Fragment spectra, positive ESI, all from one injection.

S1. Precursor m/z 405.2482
- x 55.0547 | I 23 | assignment C4H7+
- x 79.0544 | I 15 | assignment C6H7+
- x 83.0856 | I 23 | assignment C6H11+
- x 97.1012 | I 79 | assignment C7H13+
- x 107.0855 | I 26 | assignment C8H11+
- x 125.0960 | I 100
- x 171.1015 | I 28 | assignment C9H15O3+
- x 189.1120 | I 65 | assignment C9H17O4+
- x 217.1435 | I 38 | assignment C11H21O4+
- x 227.1278 | I 36 | assignment C12H19O4+
- x 245.1381 | I 40 | assignment C12H21O5+
- x 369.2272 | I 20 | assignment C20H33O6+ loss of 2 H2O
- x 387.2377 | I 70 | assignment C20H35O7+ loss of H2O
- x 388.2410 | I 18
Result: Tentative composition C20H37O8+. Retention time: 180 s.

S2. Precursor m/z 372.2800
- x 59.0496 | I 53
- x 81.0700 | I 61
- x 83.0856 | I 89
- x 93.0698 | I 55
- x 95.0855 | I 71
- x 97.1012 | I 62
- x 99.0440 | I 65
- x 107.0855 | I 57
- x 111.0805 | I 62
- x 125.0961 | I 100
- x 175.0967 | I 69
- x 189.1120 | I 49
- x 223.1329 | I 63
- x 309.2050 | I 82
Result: Small ions: 107.0855 C8H11+, 97.1012 C7H13+, 95.0855 C7H11+, 93.0698 C7H9+, 83.0856 C6H11+, 81.0700 C6H9+, 59.0496 C3H7O+. Formula: undetermined. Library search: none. Retention time: 180 s.

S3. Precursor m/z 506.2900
- x 97.1012 | I 30 | assignment C7H13+
- x 107.0855 | I 27 | assignment C8H11+
- x 125.0960 | I 52
- x 135.1167 | I 21 | assignment C10H15+
- x 145.1011 | I 22 | assignment C11H13+
- x 163.1117 | I 46 | assignment C11H15O+
- x 189.1120 | I 41 | assignment C9H17O4+
- x 191.1065 | I 21 | assignment C12H15O2+
- x 227.1278 | I 100 | assignment C12H19O4+
- x 245.1379 | I 70 | assignment C12H21O5+
- x 265.1427 | I 35
- x 283.1534 | I 35
- x 301.1639 | I 39 | assignment C16H24NNaO3+•
- x 471.2596 | I 28
Result: Tentative composition C26H45NNaO5S+. This ion alone may not settle the call. Confidence 0.54. Retention time: 180 s.

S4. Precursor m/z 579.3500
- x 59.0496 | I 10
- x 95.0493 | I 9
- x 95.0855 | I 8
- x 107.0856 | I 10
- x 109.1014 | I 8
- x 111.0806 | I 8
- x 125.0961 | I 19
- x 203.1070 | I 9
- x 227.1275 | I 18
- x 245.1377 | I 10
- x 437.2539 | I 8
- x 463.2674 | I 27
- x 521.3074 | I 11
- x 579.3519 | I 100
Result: Small ions: 109.1014 C8H13+, 107.0856 C8H11+, 95.0855 C7H11+, 59.0496 C3H7O+. Tentative formulas, best first: C30H52NaO9+ 0.15; C32H51O9+ 0.11. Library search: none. Retention time: 180 s.

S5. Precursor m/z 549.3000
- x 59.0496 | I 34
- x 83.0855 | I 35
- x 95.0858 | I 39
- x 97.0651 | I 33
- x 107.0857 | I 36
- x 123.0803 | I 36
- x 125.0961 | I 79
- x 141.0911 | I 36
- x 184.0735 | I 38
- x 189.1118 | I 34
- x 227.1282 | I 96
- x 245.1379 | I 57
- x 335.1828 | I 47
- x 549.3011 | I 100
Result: Small ions: 107.0857 C8H11+, 97.0651 C6H9O+, 95.0858 C7H11+, 83.0855 C6H11+, 59.0496 C3H7O+. Formula: undetermined. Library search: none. Retention time: 181 s.

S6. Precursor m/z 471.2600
- x 81.0700 | I 35 | assignment C6H9+
- x 97.1012 | I 66 | assignment C7H13+
- x 99.0440 | I 35 | assignment C5H7O2+
- x 107.0855 | I 46 | assignment C8H11+
- x 121.1012 | I 43
- x 125.0961 | I 100
- x 163.1118 | I 58 | assignment C11H15O+
- x 181.1221 | I 34 | assignment C11H17O2+
- x 189.1120 | I 39 | assignment C9H17O4+
- x 227.1277 | I 76 | assignment C12H19O4+
- x 245.0694 | I 88
- x 263.0799 | I 37
- x 301.0952 | I 42
- x 471.2540 | I 34 | assignment C24H39O9+ (precursor)
Result: Tentative composition C24H39O9+. Confidence 0.88. Retention time: 182 s.

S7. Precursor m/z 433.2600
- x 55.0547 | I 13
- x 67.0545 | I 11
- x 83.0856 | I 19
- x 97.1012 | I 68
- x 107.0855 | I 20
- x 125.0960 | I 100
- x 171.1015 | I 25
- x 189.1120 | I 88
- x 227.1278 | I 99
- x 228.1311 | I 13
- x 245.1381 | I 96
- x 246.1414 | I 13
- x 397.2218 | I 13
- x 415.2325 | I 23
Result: Small ions: 107.0855 C8H11+, 97.1012 C7H13+, 83.0856 C6H11+, 67.0545 C5H7+, 55.0547 C4H7+. Tentative formulas, best first: C25H37O6+ 0.18. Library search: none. Retention time: 183 s.

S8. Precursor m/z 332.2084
- x 81.0700 | I 21 | assignment C6H9+
- x 93.0699 | I 12 | assignment C7H9+
- x 95.0855 | I 20 | assignment C7H11+
- x 107.0855 | I 12 | assignment C8H11+
- x 109.0648 | I 21 | assignment C7H9O+
- x 109.1012 | I 13 | assignment C8H13+
- x 125.0960 | I 15
- x 127.0753 | I 28 | assignment C7H11O2+
- x 137.0597 | I 46 | assignment C8H9O2+
- x 149.0598 | I 100 | assignment C9H9O2+
- x 150.0630 | I 10
- x 155.0703 | I 19 | assignment C8H11O3+
- x 173.0810 | I 36 | assignment C8H13O4+
- x 315.1799 | I 25 | assignment C16H27O6+ loss of NH3
Result: C16H30NO6+; most likely C16H26O6 as [M+NH4]+. No structure assigned. Confidence 0.90. Retention time: 183 s.

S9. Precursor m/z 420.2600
- x 95.0855 | I 100 | assignment C7H11+
- x 97.1012 | I 24 | assignment C7H13+
- x 107.0856 | I 12 | assignment C8H11+
- x 109.1012 | I 14 | assignment C8H13+
- x 123.0804 | I 17
- x 125.0961 | I 39
- x 141.0909 | I 12 | assignment C8H13O2+
- x 189.1122 | I 32 | assignment C9H17O4+
- x 215.1279 | I 32 | assignment C11H19O4+
- x 227.1279 | I 100 | assignment C12H19O4+
- x 228.1313 | I 14
- x 245.1382 | I 50 | assignment C12H21O5+
- x 385.2220 | I 66 | assignment C20H33O7+ loss of H2O + NH3
- x 386.2257 | I 16
Result: Tentative composition C20H38NO8+. Retention time: 183 s.

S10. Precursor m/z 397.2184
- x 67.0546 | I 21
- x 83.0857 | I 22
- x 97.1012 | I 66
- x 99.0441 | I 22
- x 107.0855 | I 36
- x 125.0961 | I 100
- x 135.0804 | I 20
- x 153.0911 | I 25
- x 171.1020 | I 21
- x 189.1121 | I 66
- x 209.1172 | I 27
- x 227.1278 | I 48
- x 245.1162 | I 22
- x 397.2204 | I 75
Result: Small ions: 171.1020 C9H15O3+, 107.0855 C8H11+, 97.1012 C7H13+, 83.0857 C6H11+, 67.0546 C5H7+. Formula: undetermined. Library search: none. Retention time: 183 s.

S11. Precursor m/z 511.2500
- x 59.0496 | I 14 | assignment C3H7O+
- x 93.0699 | I 11 | assignment C7H9+
- x 99.0440 | I 17 | assignment C5H7O2+
- x 107.0855 | I 15 | assignment C8H11+
- x 109.0648 | I 11 | assignment C7H9O+
- x 123.0805 | I 11
- x 125.0960 | I 24
- x 137.0600 | I 11 | assignment C8H9O2+
- x 149.0962 | I 12 | assignment C10H13O+
- x 165.0909 | I 11 | assignment C10H13O2+
- x 183.1016 | I 10 | assignment C10H15O3+
- x 267.1201 | I 64 | assignment C12H20NaO5+
- x 323.1461 | I 20 | assignment C15H24NaO6+
- x 511.2489 | I 100 | assignment C24H40NaO10+ (precursor)
Result: Tentative composition C24H40NaO10+. Confidence 0.88. Retention time: 184 s.

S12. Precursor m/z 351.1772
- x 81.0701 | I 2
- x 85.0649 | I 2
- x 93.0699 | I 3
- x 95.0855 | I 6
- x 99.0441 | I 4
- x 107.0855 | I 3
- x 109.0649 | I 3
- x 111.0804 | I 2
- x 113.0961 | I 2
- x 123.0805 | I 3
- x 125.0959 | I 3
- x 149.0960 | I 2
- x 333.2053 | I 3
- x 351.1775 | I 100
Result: Small ions: 107.0855 C8H11+, 95.0855 C7H11+, 93.0699 C7H9+, 81.0701 C6H9+. Tentative formulas, best first: C14H27N2O8+ 0.12. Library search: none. Retention time: 185 s.

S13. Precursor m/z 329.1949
- x 81.0700 | I 21 | assignment C6H9+
- x 95.0855 | I 36 | assignment C7H11+
- x 97.0648 | I 37 | assignment C6H9O+
- x 97.1012 | I 12 | assignment C7H13+
- x 107.0855 | I 14 | assignment C8H11+
- x 123.0804 | I 100
- x 125.0961 | I 27
- x 141.0910 | I 66 | assignment C8H13O2+
- x 143.1067 | I 21 | assignment C8H15O2+
- x 151.0754 | I 35 | assignment C9H11O2+
- x 169.0861 | I 14 | assignment C9H13O3+
- x 275.2000 | I 14
- x 293.1741 | I 12 | assignment C17H25O4+ loss of 2 H2O
- x 311.1856 | I 12 | assignment C17H27O5+ loss of H2O
Result: C17H29O6+; most likely C17H28O6 as [M+H]+. No structure assigned. Confidence 0.80. Retention time: 186 s.

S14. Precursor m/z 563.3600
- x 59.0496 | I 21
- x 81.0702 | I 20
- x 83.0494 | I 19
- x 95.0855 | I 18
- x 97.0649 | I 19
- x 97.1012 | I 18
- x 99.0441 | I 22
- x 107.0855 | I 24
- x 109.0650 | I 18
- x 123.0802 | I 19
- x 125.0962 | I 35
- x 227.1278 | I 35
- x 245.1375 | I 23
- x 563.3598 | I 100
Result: Small ions: 107.0855 C8H11+, 97.1012 C7H13+, 95.0855 C7H11+, 81.0702 C6H9+, 59.0496 C3H7O+. Tentative formulas, best first: C32H51O8+ 0.26. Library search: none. Retention time: 186 s.

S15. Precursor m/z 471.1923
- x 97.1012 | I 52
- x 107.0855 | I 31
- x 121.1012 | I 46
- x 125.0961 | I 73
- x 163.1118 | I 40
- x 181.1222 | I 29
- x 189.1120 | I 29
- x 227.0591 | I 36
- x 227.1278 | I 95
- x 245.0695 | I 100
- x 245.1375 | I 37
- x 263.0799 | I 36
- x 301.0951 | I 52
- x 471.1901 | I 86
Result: Small ions: 107.0855 C8H11+, 97.1012 C7H13+. Formula: undetermined. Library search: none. Retention time: 186 s.

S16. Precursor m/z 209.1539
- x 71.0494 | I 45 | assignment C4H7O+
- x 84.9598 | I 61
- x 93.0699 | I 23 | assignment C7H9+
- x 99.0441 | I 66 | assignment C5H7O2+
- x 107.0855 | I 20 | assignment C8H11+
- x 123.0804 | I 100
- x 133.1012 | I 44 | assignment C10H13+ loss of C3H8O2
- x 139.0390 | I 37
- x 143.9968 | I 21
- x 151.1118 | I 60 | assignment C10H15O+ loss of C3H6O
- x 153.0910 | I 22 | assignment C9H13O2+ loss of C4H8
- x 173.1325 | I 20 | assignment C13H17+ loss of 2 H2O
- x 191.1429 | I 18 | assignment C13H19O+ loss of H2O
- x 209.1536 | I 25 | assignment C13H21O2+ (precursor)
Result: C13H21O2+; most likely C13H20O2 as [M+H]+. No structure assigned. Confidence 0.77. Retention time: 187 s.
Ranked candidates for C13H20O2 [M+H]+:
  CC(=O)C=CC12OC1(C)CCCC2(C)C: 0.11
  3,5,5-trimethyl-4-(3-oxobutyl)cyclohex-2-en-1-one, CC(=O)CCC1C(C)=CC(=O)CC1(C)C: 0.09
  none of these: 0.80

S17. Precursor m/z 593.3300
- x 59.0496 | I 47 | assignment C3H7O+
- x 81.0700 | I 42 | assignment C6H9+
- x 95.0856 | I 35 | assignment C7H11+
- x 97.1012 | I 38 | assignment C7H13+
- x 107.0854 | I 33 | assignment C8H11+
- x 109.0649 | I 33 | assignment C7H9O+
- x 123.0803 | I 54
- x 125.0961 | I 82
- x 189.1126 | I 40 | assignment C9H17O4+
- x 213.1126 | I 51 | assignment C11H17O4+
- x 217.1230 | I 35 | assignment C14H17O2+
- x 227.1277 | I 80 | assignment C12H19O4+
- x 245.1386 | I 47 | assignment C12H21O5+
- x 593.3300 | I 100 | assignment C30H50NaO10+ (precursor)
Result: Tentative composition C30H50NaO10+. This ion alone may not settle the call. Confidence 0.74. Retention time: 187 s.

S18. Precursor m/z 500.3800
- x 57.0340 | I 7 | assignment C3H5O+
- x 59.0496 | I 100 | assignment C3H7O+
- x 81.0700 | I 4
- x 93.0700 | I 4 | assignment C7H9+
- x 95.0856 | I 4
- x 99.0441 | I 7 | assignment C5H7O2+
- x 107.0856 | I 5 | assignment C8H11+
- x 109.0649 | I 4
- x 115.0754 | I 4
- x 117.0910 | I 36 | assignment C6H13O2+
- x 123.0805 | I 4
- x 125.0961 | I 6
- x 175.1331 | I 13 | assignment C9H19O3+
- x 233.1740 | I 4
Result: Tentatively PPG (8), CC(O)COC(C)COC(C)COC(C)COC(C)COC(C)COC(C)COC(C)CO (C24H50O9, [M+NH4]+). Confidence 0.59. Retention time: 188 s.
Ranked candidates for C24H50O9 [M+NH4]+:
  PPG (8), CC(O)COC(C)COC(C)COC(C)COC(C)COC(C)COC(C)COC(C)CO: 0.59
  CC(O)COC(C)COC(C)COC(C)COCC(C)OCC(C)OCC(C)OCC(C)O: 0.08
  none of these: 0.33

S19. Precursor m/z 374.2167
- x 59.0496 | I 39 | assignment C3H7O+
- x 69.0339 | I 85 | assignment C4H5O+
- x 81.0701 | I 41 | assignment C6H9+
- x 93.0700 | I 41 | assignment C7H9+
- x 95.0856 | I 66 | assignment C7H11+
- x 97.0285 | I 100 | assignment C5H5O2+
- x 99.0442 | I 50 | assignment C5H7O2+
- x 107.0855 | I 50 | assignment C8H11+
- x 123.0805 | I 45
- x 125.0962 | I 70
- x 133.1010 | I 40 | assignment C10H13+
- x 155.1068 | I 47 | assignment C9H15O2+
- x 183.1017 | I 86 | assignment C10H15O3+
- x 227.1278 | I 40 | assignment C12H19O4+
Result: C18H32NO7+; most likely C18H28O7 as [M+NH4]+. No structure assigned. Confidence 0.78. Retention time: 188 s.

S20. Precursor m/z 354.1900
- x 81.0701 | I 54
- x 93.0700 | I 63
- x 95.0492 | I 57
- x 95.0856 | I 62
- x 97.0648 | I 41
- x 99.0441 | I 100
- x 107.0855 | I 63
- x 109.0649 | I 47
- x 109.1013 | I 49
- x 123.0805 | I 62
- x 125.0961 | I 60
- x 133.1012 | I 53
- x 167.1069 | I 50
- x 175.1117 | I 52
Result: Tentative formulas, best first: C18H28NO6+ 0.66. If C18H28NO6+: assigned ions: 175.1117 C12H15O+, 167.1069 C10H15O2+, 133.1012 C10H13+, 109.1013 C8H13+, 109.0649 C7H9O+, 107.0855 C8H11+, 99.0441 C5H7O2+, 97.0648 C6H9O+, 95.0856 C7H11+, 95.0492 C6H7O+, 93.0700 C7H9+, 81.0701 C6H9+. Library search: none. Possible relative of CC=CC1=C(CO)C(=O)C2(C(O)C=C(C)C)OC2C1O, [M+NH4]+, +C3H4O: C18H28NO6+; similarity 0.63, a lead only. Retention time: 188 s.

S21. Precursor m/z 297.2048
- x 81.0700 | I 46 | assignment C6H9+
- x 93.0698 | I 47 | assignment C7H9+
- x 95.0856 | I 100 | assignment C7H11+
- x 99.0440 | I 37 | assignment C5H7O2+
- x 99.0805 | I 37 | assignment C6H11O+
- x 107.0856 | I 76 | assignment C8H11+
- x 109.0648 | I 61 | assignment C7H9O+
- x 109.1012 | I 51 | assignment C8H13+
- x 111.0805 | I 51 | assignment C7H11O+
- x 123.0804 | I 37
- x 125.0961 | I 72
- x 133.0647 | I 58 | assignment C9H9O+
- x 153.0910 | I 40 | assignment C9H13O2+
- x 155.1066 | I 71 | assignment C9H15O2+
Result: Tentative composition C17H29O4+. This scan alone may not settle the call. Confidence 0.89. Retention time: 188 s.

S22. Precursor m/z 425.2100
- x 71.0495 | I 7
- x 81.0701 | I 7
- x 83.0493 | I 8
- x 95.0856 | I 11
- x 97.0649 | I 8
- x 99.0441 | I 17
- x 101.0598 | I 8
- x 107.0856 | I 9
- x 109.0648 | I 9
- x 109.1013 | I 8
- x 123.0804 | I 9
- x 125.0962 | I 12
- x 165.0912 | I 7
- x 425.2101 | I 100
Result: Small ions: 109.1013 C8H13+, 107.0856 C8H11+, 95.0856 C7H11+, 81.0701 C6H9+, 71.0495 C4H7O+. Formula: undetermined. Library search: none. Retention time: 189 s.

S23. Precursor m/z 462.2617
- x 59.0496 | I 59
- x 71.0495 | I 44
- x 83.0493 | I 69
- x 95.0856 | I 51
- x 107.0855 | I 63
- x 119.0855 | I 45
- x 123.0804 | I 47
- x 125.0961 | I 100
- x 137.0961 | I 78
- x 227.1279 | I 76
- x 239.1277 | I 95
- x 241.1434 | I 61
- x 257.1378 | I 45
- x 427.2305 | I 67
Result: Small ions: 119.0855 C9H11+, 107.0855 C8H11+, 95.0856 C7H11+, 71.0495 C4H7O+, 59.0496 C3H7O+. Formula: undetermined. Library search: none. Retention time: 189 s.

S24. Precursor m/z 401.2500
- x 55.0547 | I 43 | assignment C4H7+
- x 81.0700 | I 66 | assignment C6H9+
- x 83.0857 | I 46 | assignment C6H11+
- x 93.0699 | I 55 | assignment C7H9+
- x 95.0856 | I 54 | assignment C7H11+
- x 97.1012 | I 79 | assignment C7H13+
- x 99.0441 | I 100 | assignment C5H7O2+
- x 107.0855 | I 61 | assignment C8H11+
- x 109.1013 | I 41 | assignment C8H13+
- x 121.1012 | I 65
- x 125.0961 | I 96
- x 139.1117 | I 67 | assignment C9H15O+
- x 203.1273 | I 41 | assignment C10H19O4+
- x 401.2501 | I 44 | assignment C21H37O7+ (precursor)
Result: C21H37O7+; most likely C21H36O7 as [M+H]+. No structure assigned. Confidence 0.74. Retention time: 189 s.
Ranked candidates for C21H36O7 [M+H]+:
  Bonactin, CCC(O)CC1CCC(C(C)C(=O)OC(C)CC2CCC(C(C)C(=O)O)O2)O1: 0.10
  none of these: 0.90

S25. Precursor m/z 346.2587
- x 81.0700 | I 25 | assignment C6H9+
- x 83.0857 | I 27 | assignment C6H11+
- x 93.0699 | I 22 | assignment C7H9+
- x 95.0856 | I 27 | assignment C7H11+
- x 99.0804 | I 27 | assignment C6H11O+
- x 107.0855 | I 21 | assignment C8H11+
- x 109.1012 | I 27 | assignment C8H13+
- x 125.0961 | I 31
- x 139.1117 | I 24 | assignment C9H15O+
- x 157.1224 | I 43 | assignment C9H17O2+
- x 193.1223 | I 50
- x 211.1328 | I 100
- x 293.2104 | I 93 | assignment C18H29O3+ loss of 2 H2O + NH3
- x 311.2201 | I 26 | assignment C18H31O4+ loss of H2O + NH3
Result: C18H36NO5+; most likely C18H32O5 as [M+NH4]+. No structure assigned. Confidence 0.99. Retention time: 189 s.

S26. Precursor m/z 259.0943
- x 55.0548 | I 4 | assignment C4H7+
- x 69.0702 | I 6 | assignment C5H9+
- x 71.0859 | I 3 | assignment C5H11+
- x 81.0701 | I 6 | assignment C6H9+
- x 85.0650 | I 3 | assignment C5H9O+
- x 95.0856 | I 7 | assignment C7H11+
- x 99.0440 | I 4 | assignment C5H7O2+
- x 107.0856 | I 4 | assignment C8H11+
- x 121.1012 | I 3
- x 124.1122 | I 4
- x 136.0524 | I 4 | assignment C8H8O2+•
- x 240.2685 | I 15
- x 241.2721 | I 4
- x 259.0939 | I 100 | assignment C13H16NaO4+ (precursor)
Result: C13H16NaO4+; most likely C13H16O4 as [M+Na]+. No structure assigned. Confidence 0.83. Retention time: 190 s.

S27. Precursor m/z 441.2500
- x 81.0700 | I 17 | assignment C6H9+
- x 93.0700 | I 20 | assignment C7H9+
- x 95.0856 | I 23 | assignment C7H11+
- x 99.0441 | I 29 | assignment C5H7O2+
- x 107.0856 | I 25 | assignment C8H11+
- x 109.0648 | I 20 | assignment C7H9O+
- x 121.1012 | I 17
- x 123.0805 | I 18
- x 125.0961 | I 30
- x 127.0754 | I 19 | assignment C7H11O2+
- x 127.1117 | I 20 | assignment C8H15O+
- x 153.0912 | I 21 | assignment C9H13O2+
- x 155.1069 | I 19 | assignment C9H15O2+
- x 441.2459 | I 100 | assignment C23H37O8+ (precursor)
Result: Tentative composition C23H37O8+. Possibly formed in the source. Confidence 0.56. Retention time: 190 s.

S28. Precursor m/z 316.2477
- x 59.0496 | I 16 | assignment C3H7O+
- x 83.0857 | I 54 | assignment C6H11+
- x 93.0700 | I 17 | assignment C7H9+
- x 95.0856 | I 17 | assignment C7H11+
- x 97.1013 | I 18 | assignment C7H13+
- x 105.0335 | I 19 | assignment C7H5O+
- x 111.0805 | I 40 | assignment C7H11O+
- x 125.0961 | I 28
- x 129.0910 | I 42 | assignment C7H13O2+
- x 149.0598 | I 100 | assignment C9H9O2+
- x 150.0631 | I 13
- x 157.0860 | I 20 | assignment C8H13O3+
- x 175.0966 | I 64 | assignment C8H15O4+
- x 189.1122 | I 19 | assignment C9H17O4+
Result: Tentative composition C17H34NO4+. This scan alone may not settle the call. Confidence 0.88. Retention time: 190 s.

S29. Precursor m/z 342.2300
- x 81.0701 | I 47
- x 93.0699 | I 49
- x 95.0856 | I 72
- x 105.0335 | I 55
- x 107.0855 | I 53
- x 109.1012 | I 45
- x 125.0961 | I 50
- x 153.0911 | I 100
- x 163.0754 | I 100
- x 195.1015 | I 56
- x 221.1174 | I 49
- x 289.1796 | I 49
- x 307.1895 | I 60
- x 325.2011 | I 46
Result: Small ions: 109.1012 C8H13+, 107.0855 C8H11+, 95.0856 C7H11+, 93.0699 C7H9+, 81.0701 C6H9+. Formula: undetermined. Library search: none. Retention time: 191 s.

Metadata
Sample origin: Homo sapiens
Mass spectrometer: Q Exactive
Sample: material: arm skin swab; method: C18 reverse phase, positive ESI, Q Exactive; extract: ethanol-water (9:1); time: day 6
Accession: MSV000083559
